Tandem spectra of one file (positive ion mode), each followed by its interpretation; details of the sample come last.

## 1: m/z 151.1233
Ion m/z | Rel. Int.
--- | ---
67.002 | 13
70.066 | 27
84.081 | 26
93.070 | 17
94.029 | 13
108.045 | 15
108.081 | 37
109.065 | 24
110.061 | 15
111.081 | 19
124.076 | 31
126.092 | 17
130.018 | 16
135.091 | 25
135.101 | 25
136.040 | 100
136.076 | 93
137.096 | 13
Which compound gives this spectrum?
Ion formula C9H15N2+; adduct and structure open. This scan alone may not settle the call. Some main peaks are unassigned, so the spectrum may be mixed. Observed at 0.7 min.

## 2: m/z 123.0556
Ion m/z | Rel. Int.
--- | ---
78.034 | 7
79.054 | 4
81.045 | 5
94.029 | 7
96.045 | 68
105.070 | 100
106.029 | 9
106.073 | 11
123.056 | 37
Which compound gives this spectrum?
Mass differences fit HCN to 96.045. Main product ions: 106.029 C6H4NO+, 96.045 C5H6NO+, 94.029 C5H4NO+, 81.045 C4H5N2+, 78.034 C5H4N+. Ion C6H7N2O+, likely [M+H]+ of C6H6N2O; structure open. Observed at 0.7 min.

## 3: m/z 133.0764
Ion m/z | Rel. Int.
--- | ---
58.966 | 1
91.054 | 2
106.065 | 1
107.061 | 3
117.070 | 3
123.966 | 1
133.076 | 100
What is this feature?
Mass differences fit HCN to 106.065. Fragments: 107.061 C6H7N2+, 106.065 C7H8N+, 91.054 C7H7+. Best ion formula, uncertain: C8H9N2+. Estimated probability 0.64. Observed at 0.7 min.

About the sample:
Sample origin: Homo sapiens
MS platform: Q Exactive
Preparation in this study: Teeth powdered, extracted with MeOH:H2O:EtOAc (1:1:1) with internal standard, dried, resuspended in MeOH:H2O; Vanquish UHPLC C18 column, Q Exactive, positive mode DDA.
Material: tooth crown (enamel and dentin)
Treatment: hydrogen peroxide bleaching
Method: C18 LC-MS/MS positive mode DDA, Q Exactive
Data set: phase 3 300 human teeth samples
